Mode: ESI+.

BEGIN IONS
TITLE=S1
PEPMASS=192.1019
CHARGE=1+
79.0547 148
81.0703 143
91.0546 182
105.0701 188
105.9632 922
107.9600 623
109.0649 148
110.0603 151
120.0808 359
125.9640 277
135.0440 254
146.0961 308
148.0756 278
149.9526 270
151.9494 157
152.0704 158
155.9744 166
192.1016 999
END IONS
Best ion formula, uncertain: C11H14NO2+. The call may need more than this one scan. Retention 358 s.

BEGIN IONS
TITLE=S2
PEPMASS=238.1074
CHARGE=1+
56.9655 239
67.0548 288 C5H7+
81.0340 290 C5H5O+
81.0703 276 C6H9+
84.9601 268
89.0601 308 C4H9O2+
95.0858 276 C7H11+
120.0809 267 C8H10N+
142.0496 222 C6H8NO3+ (loss of C6H8O)
148.0757 246 C9H10NO+ (loss of C3H6O3)
164.0707 282 C9H10NO2+ (loss of C3H6O2)
174.9686 597
190.9249 207
192.0653 999 C10H10NO3+ (loss of C2H6O)
192.9792 208
197.9848 609
213.9406 391
238.1053 361 precursor
END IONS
Ion formula C12H16NO4+; adduct and structure open. This scan alone may not settle the call. (p = 0.96). Retention 358 s.

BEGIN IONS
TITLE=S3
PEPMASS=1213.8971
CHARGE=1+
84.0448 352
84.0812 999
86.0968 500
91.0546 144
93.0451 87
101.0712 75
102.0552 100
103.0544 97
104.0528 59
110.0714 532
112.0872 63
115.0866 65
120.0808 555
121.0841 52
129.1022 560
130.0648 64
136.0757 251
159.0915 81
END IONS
Fragments with one fitting formula: 159.0915 C10H11N2+, 130.0648 C9H8N+, 120.0808 C8H10N+, 115.0866 C5H11N2O+, 110.0714 C5H8N3+, 103.0544 C8H7+, 102.0552 C4H8NO2+, 101.0712 C4H9N2O+, 93.0451 C5H5N2+, 91.0546 C7H7+, 86.0968 C5H12N+, 84.0812 C5H10N+, 84.0448 C4H6NO+. No formula scored well. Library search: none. Retention 358 s.

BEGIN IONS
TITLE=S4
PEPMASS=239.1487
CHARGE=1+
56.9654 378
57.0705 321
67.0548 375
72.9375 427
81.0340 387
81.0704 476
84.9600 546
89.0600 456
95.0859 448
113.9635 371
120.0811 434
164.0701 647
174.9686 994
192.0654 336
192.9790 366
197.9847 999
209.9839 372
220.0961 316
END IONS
Fragments with one fitting formula: 120.0811 C8H10N+, 95.0859 C7H11+, 89.0600 C4H9O2+, 81.0704 C6H9+, 81.0340 C5H5O+, 67.0548 C5H7+, 57.0705 C4H9+. No formula scored well. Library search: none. Retention 359 s.

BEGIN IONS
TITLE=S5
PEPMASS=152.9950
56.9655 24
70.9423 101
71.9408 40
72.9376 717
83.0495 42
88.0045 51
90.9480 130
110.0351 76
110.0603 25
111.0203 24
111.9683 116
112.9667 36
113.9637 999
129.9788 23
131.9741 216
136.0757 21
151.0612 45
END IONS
Likely inorganic or metal-containing ion. (p = 0.80). Retention 360 s.

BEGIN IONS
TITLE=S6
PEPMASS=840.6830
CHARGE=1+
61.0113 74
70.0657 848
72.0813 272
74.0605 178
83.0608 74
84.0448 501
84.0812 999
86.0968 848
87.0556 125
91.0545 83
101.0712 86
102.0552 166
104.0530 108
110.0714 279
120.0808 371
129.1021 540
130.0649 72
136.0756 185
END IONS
Fragments with one fitting formula: 130.0649 C9H8N+, 120.0808 C8H10N+, 110.0714 C5H8N3+, 102.0552 C4H8NO2+, 101.0712 C4H9N2O+, 91.0545 C7H7+, 87.0556 C3H7N2O+, 86.0968 C5H12N+, 84.0812 C5H10N+, 84.0448 C4H6NO+, 83.0608 C4H7N2+, 74.0605 C3H8NO+, 72.0813 C4H10N+, 70.0657 C4H8N+. No formula scored well. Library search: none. Retention 360 s.

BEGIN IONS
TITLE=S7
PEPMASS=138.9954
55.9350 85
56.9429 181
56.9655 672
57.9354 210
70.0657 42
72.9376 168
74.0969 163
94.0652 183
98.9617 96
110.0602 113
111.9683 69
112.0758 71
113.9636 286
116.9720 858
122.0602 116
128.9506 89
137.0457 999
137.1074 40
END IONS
Likely inorganic or metal-containing ion. This scan alone may not settle the call. (p = 0.78). Retention 362 s.

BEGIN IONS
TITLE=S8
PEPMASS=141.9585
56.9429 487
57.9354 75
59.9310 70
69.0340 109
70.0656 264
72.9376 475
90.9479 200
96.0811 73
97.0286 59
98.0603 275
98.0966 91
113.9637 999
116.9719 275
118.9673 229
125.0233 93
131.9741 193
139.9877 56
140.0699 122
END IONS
Reads as iron adduct ion (FeC3H4NO2+). (p = 0.97). Retention 362 s.

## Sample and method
Organism or sample type: Mus musculus
Instrument: Q Exactive Plus
Study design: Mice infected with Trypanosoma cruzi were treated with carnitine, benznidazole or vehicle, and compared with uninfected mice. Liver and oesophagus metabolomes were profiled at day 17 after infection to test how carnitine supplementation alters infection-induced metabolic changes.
Health: acute Chagas disease
Material: liver
Method: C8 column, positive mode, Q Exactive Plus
Strain: C3H/HeJ
Time: 17 days after infection
Treatment: infected, vehicle (water)
Project: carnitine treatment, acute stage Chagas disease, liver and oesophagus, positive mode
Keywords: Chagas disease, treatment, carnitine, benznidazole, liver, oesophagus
